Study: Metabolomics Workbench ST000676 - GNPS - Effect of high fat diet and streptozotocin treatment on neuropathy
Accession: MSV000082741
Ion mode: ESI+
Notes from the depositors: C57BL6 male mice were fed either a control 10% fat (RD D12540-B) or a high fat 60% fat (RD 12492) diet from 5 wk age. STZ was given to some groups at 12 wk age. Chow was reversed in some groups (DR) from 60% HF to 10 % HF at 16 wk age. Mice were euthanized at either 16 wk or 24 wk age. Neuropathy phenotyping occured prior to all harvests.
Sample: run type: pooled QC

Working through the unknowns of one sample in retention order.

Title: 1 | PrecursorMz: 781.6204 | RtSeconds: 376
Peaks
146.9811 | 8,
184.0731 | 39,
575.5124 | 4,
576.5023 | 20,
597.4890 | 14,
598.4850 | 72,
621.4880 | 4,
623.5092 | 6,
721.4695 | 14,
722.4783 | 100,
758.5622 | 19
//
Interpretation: Ion formula C45H86N2O6P+; adduct and structure open.

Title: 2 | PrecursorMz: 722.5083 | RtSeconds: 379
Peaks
184.0737 | 93 C5H15NO4P+,
185.0764 | 27,
186.0785 | 11,
359.2586 | 24 C23H35O3+,
361.2765 | 3,
364.2604 | 16 C18H39NO4P+,
577.5135 | 8,
578.5267 | 19,
579.5242 | 100,
581.4881 | 9,
705.5275 | 8
//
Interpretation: Tentative composition C41H73NO7P+. Likely class: Glycerophospholipids.

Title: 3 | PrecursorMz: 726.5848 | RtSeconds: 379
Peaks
250.2524 | 2,
262.2530 | 30 C18H32N+,
280.2634 | 3,
516.5127 | 2,
528.5115 | 13,
530.5283 | 2,
546.5255 | 45 C36H68NO2+,
564.5371 | 7 C36H70NO3+,
708.5784 | 100 C42H78NO7+ (loss of H2O),
726.5893 | 49 C42H80NO8+ precursor
//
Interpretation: A weak lead: HexCer 36:2;O2, C42H79NO8, [M+H]+.

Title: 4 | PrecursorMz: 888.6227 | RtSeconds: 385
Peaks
262.2537 | 8 C18H32N+,
264.2682 | 4 C18H34N+,
610.5928 | 8,
628.6015 | 26 C42H78NO2+,
646.6136 | 3,
790.6567 | 100 C48H88NO7+ (loss of H2O4S),
806.5707 | 2,
808.6634 | 32 C48H90NO8+ (loss of SO3),
828.5029 | 5,
870.6201 | 4
//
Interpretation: A weak lead: SHexCer 42:3;O2, C48H89NO11S, [M+H]+.

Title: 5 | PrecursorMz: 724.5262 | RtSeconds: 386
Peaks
290.2833 | 1,
335.2567 | 2 C21H35O3+,
337.2729 | 23 C21H37O3+,
339.2891 | 20 C21H39O3+,
386.2455 | 10 C20H37NO4P+,
388.2593 | 12 C20H39NO4P+,
390.2759 | 1,
460.2808 | 2 C23H43NO6P+,
462.2961 | 2 C23H45NO6P+,
583.5074 | 18 C39H67O3+,
706.5203 | 2 C41H73NO6P+ (loss of H2O),
724.5267 | 100 C41H75NO7P+ precursor
//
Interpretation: A weak lead: PE O-36:5, C41H74NO7P, [M+H]+.

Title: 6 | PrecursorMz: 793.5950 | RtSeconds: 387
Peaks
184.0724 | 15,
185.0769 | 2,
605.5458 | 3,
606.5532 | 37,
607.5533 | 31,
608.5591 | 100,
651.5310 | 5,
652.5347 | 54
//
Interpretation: A weak lead: PC O-38:6, C46H82NO7P, [M+H]+. What was isolated is the M+1 isotope of that ion.

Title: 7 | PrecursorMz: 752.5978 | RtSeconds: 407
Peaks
203.1795 | 5 C15H23+,
204.1813 | 4,
262.2531 | 8 C18H32N+,
269.2264 | 3,
270.2289 | 3,
292.3003 | 4 C20H38N+,
293.3035 | 4,
361.2735 | 55,
362.2780 | 94,
363.2802 | 61,
365.2666 | 3,
388.2942 | 5,
389.2941 | 4,
390.2775 | 43,
391.2811 | 63 C22H40NaO4+,
392.2831 | 37,
465.3152 | 3,
484.2841 | 3,
485.2858 | 8,
486.2919 | 7,
572.5416 | 11 C36H71NNaO2+,
574.5557 | 3,
590.5500 | 5 C36H73NNaO3+,
609.5224 | 6,
610.5293 | 11,
611.5349 | 100,
734.5409 | 11,
750.1411 | 4
//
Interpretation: Probably HexCer 36:0;O2, C42H83NO8, as [M+Na]+. This scan alone may not settle the call.

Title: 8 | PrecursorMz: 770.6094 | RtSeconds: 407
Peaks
184.0729 | 13 C9H12O4+•,
250.2518 | 1,
262.2527 | 7 C18H32N+,
560.5380 | 2 C37H70NO2+,
572.5399 | 14 C38H70NO2+,
574.5563 | 2,
590.5509 | 18 C38H72NO3+,
608.5608 | 2,
627.5363 | 4 C41H71O4+,
628.5380 | 7,
629.5418 | 47,
752.6041 | 44 C44H82NO8+ (loss of H2O),
770.5980 | 100
//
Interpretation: Ion formula C44H84NO9+; adduct and structure open. Likely class: Sphingolipids. This scan alone may not settle the call.

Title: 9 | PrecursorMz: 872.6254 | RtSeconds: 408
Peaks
184.0717 | 3,
264.2658 | 7,
612.5975 | 3,
630.6104 | 3,
687.6313 | 3,
787.5980 | 3,
792.6697 | 100 C48H90NO7+ (loss of SO3),
872.6271 | 29 C48H90NO10S+ precursor
//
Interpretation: Tentative composition C48H90NO10S+. This ion alone may not settle the call.

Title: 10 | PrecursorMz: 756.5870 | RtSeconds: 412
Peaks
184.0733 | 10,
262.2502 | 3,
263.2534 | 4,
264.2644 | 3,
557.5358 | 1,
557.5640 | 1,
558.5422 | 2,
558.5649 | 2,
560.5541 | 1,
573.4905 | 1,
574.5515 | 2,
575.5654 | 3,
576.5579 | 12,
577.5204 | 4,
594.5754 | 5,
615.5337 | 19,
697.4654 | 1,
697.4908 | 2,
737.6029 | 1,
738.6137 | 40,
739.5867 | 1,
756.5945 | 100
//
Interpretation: Tentative composition C43H83NO7P+.

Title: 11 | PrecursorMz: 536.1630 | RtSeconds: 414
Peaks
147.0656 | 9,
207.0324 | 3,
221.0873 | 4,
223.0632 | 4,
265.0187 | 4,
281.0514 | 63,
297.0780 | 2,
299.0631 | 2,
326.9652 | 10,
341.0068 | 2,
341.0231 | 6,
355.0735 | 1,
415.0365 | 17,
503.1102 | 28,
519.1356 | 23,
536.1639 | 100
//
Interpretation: Reads as siloxane background ion.

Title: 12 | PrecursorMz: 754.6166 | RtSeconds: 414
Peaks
250.2532 | 3,
262.2543 | 27 C18H32N+,
280.2652 | 3,
544.5455 | 2,
556.5446 | 14 C38H70NO+,
558.5612 | 3,
574.5569 | 49 C38H72NO2+,
592.5650 | 8 C38H74NO3+,
736.6089 | 100 C44H82NO7+ (loss of H2O),
754.6190 | 39 C44H84NO8+ precursor
//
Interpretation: A weak lead: HexCer 38:2;O2, C44H83NO8, [M+H]+.

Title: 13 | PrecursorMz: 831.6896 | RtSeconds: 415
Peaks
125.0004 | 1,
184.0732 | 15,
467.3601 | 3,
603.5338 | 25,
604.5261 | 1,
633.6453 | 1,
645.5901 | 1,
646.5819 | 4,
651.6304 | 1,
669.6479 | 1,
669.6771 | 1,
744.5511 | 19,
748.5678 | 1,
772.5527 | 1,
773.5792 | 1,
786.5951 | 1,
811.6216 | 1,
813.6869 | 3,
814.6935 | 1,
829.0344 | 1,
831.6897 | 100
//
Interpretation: Tentative composition C47H96N2O7P+.

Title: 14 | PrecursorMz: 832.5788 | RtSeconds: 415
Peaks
184.0737 | 10,
185.0773 | 1,
467.3586 | 1,
468.3787 | 1,
603.5203 | 1,
603.5412 | 1,
604.5355 | 9,
627.5350 | 1,
649.5176 | 9,
744.5546 | 2,
745.5585 | 7,
773.5144 | 10 C43H75NaO8P+ (loss of C3H9N),
774.5991 | 26,
832.5854 | 100 C46H84NNaO8P+ precursor
//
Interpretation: Tentative composition C46H84NNaO8P+. This scan alone may not settle the call.

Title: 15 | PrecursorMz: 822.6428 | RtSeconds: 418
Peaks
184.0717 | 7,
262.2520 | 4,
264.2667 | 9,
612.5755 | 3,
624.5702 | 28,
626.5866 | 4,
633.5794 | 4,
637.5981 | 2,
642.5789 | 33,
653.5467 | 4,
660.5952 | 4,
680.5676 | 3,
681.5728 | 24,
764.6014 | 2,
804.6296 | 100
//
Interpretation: Ion formula C48H88NO9+; adduct and structure open.

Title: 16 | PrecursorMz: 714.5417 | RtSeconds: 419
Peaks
265.2533 | 1,
278.2857 | 1,
291.2661 | 1,
325.2734 | 21 C20H37O3+,
337.2738 | 3 C21H37O3+,
339.2892 | 49 C21H39O3+,
376.2614 | 25 C19H39NO4P+,
378.2787 | 1,
390.2771 | 12,
448.2860 | 2,
462.2971 | 3 C23H45NO6P+,
551.5027 | 3 C35H67O4+,
573.5242 | 24 C38H69O3+,
696.5291 | 2 C40H75NO6P+ (loss of H2O),
714.5413 | 100 C40H77NO7P+ precursor
//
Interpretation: Tentative composition C40H77NO7P+.

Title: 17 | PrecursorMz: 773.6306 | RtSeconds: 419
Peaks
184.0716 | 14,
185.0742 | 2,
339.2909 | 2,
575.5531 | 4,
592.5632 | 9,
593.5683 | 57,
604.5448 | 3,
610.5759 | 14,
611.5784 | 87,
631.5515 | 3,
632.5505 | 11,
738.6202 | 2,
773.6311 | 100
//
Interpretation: A weak lead: HexCer 38:1;O3, C44H85NO9, [M+H]+. What was isolated is the M+1 isotope of that ion.

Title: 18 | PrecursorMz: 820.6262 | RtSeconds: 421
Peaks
184.0727 | 24 C5H15NO4P+,
633.5779 | 5,
634.5828 | 8,
635.5878 | 44,
679.5627 | 100,
761.5825 | 3,
762.5862 | 27
//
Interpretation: A weak lead: PC O-40:6, C48H86NO7P, [M+H]+. This scan alone may not settle the call.

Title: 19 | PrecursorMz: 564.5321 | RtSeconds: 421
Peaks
250.2503 | 5,
262.2516 | 64 C18H32N+,
264.2686 | 3,
280.2622 | 9 C18H34NO+,
516.5117 | 3,
528.5151 | 11 C36H66NO+ (loss of 2 H2O),
546.5233 | 100 C36H68NO2+ (loss of H2O),
564.5350 | 24 C36H70NO3+ precursor
//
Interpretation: A weak lead: Cer 36:2;O2, C36H69NO3, [M+H]+.
